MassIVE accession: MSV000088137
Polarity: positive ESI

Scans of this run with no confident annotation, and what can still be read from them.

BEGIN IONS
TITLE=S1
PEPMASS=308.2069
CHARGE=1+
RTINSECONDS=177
291.171 622
166.086 311 C9H12NO2+
153.041 226
139.051 201
126.092 999 C7H12NO+
123.081 217 C8H11O+
109.065 189 C7H9O+
99.044 276 C5H7O2+
95.086 207 C7H11+
83.086 314 C6H11+
END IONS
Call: Best ion formula, uncertain: C14H30NO6+. This scan alone may not settle the call. Estimated probability 0.78.

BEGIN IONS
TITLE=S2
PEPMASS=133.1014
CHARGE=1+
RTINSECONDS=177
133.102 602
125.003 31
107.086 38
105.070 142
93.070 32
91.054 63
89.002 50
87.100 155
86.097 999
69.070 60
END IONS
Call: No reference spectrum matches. No confident formula. Losses from the precursor: C2H4 to 105.070. Low-mass fragments fit 105.070 C8H9+, 91.054 C7H7+.

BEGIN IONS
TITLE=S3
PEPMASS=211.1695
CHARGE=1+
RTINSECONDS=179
175.148 345 C13H19+
149.060 487
137.096 260 C9H13O+
135.117 870 C10H15+
133.101 326 C10H13+
119.086 369
109.101 999 C8H13+
107.086 298 C8H11+
105.034 294
95.086 343 C7H11+
END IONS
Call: Ion C13H23O2+, likely [M+H]+ of C13H22O2; structure open. Estimated probability 0.81.

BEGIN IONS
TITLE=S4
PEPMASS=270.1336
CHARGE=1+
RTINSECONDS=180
270.133 957 C13H20NO5+ precursor
209.117 399 C12H17O3+
207.102 949 C12H15O3+
183.081 974
161.096 863 C11H13O+
125.096 999 C8H13O+
125.060 825 C7H9O2+
123.081 460 C8H11O+
107.086 512 C8H11+
95.086 448 C7H11+
END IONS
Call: Ion C13H20NO5+, likely [M+NH4]+ of C13H16O5; structure open. Estimated probability 0.77.

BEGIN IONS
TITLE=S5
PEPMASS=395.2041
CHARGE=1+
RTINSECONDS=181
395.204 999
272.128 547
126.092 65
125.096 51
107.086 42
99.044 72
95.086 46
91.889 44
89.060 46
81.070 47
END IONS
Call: Composition C19H32NaO7+; not identified further. Another ion of the same compound would help confirm this.

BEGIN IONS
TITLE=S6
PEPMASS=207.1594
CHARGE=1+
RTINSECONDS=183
189.113 182
177.055 194
149.096 202
133.086 141 C6H13O3+
125.096 144 C8H13O+
97.101 156 C7H13+
89.060 999 C4H9O2+
88.039 206
57.070 235 C4H9+
55.055 153 C4H7+
END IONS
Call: Likely Triethylene glycol monobutyl ether, CCCCOCCOCCOCCO or a close isomer (C10H22O4, [M+H]+). Estimated probability 0.78.
Ranked candidates for C10H22O4 [M+H]+: Triethylene glycol monobutyl ether, CCCCOCCOCCOCCO, p=49%; none of these, p=51%

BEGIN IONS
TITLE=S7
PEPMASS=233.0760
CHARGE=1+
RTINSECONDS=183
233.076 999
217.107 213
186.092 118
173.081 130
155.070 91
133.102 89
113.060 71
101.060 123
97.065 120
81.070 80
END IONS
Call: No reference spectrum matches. No confident formula. Low-mass fragments fit 155.070 C8H11O3+, 133.102 C10H13+, 101.060 C5H9O2+, 81.070 C6H9+.

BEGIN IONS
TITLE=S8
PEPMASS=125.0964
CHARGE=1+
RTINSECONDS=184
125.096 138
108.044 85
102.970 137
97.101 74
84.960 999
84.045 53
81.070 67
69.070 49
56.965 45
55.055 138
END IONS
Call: Best ion formula, uncertain: C8H13O+. Possibly formed in the source. Much of the strong signal is not assigned to this ion.

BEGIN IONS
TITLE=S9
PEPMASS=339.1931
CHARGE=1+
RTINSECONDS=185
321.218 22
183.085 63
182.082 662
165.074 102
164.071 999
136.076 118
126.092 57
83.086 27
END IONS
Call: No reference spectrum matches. No confident formula. Low-mass fragments fit 136.076 C8H10NO+, 126.092 C7H12NO+.

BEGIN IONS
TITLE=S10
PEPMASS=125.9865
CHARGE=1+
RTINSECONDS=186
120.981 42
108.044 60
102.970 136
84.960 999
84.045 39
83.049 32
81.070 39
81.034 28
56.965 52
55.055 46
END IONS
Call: Likely calcium adduct ion: CaC3H4NO2+. Estimated probability 0.65.

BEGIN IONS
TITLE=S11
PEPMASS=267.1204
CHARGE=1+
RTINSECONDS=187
267.120 999 C12H20NaO5+ precursor
249.196 95
249.148 119
245.070 147
227.059 82
209.117 186 C12H17O3+
125.060 67 C7H9O2+
123.081 92 C8H11O+
107.086 70 C8H11+
99.044 160 C5H7O2+
END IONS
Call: Ion C12H20NaO5+, likely [M+Na]+ of C12H20O5; structure open. Estimated probability 0.85.

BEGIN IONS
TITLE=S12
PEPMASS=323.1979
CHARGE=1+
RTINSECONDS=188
305.186 139 C17H25N2O3+
245.165 99 C15H21N2O+
180.102 500 C10H14NO2+
169.105 103
168.102 999 C9H14NO2+
166.086 157 C9H12NO2+
156.102 81 C8H14NO2+
138.092 95 C8H12NO+
113.060 62 C6H9O2+
108.081 641 C7H10N+
END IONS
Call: Best ion formula, uncertain: C17H27N2O4+. Estimated probability 0.64.

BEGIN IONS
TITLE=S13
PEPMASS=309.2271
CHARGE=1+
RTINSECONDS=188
125.096 104 C8H13O+
123.081 102 C8H11O+
121.102 76 C9H13+
117.091 181 C6H13O2+
107.086 110 C8H11+
99.044 75 C5H7O2+
85.065 93 C5H9O+
81.070 78 C6H9+
59.050 999 C3H7O+
57.034 88 C3H5O+
END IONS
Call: Ion C15H33O6+, likely [M+H]+ of C15H32O6; structure open. Estimated probability 0.75.

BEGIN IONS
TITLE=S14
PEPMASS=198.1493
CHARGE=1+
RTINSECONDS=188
198.149 999 C11H20NO2+ precursor
181.122 207 C11H17O2+
180.139 380 C11H18NO+
154.123 200 C9H16NO+
128.951 208
126.092 196 C7H12NO+
125.003 240
123.081 206 C8H11O+
121.101 383 C9H13+
95.086 185 C7H11+
END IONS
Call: Best ion formula, uncertain: C11H20NO2+. Another ion of the same compound would help confirm this. Estimated probability 0.90.

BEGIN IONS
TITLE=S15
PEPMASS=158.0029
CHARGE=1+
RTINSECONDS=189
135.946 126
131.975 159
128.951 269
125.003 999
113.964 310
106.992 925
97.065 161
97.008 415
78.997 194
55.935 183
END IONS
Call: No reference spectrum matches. No confident formula.
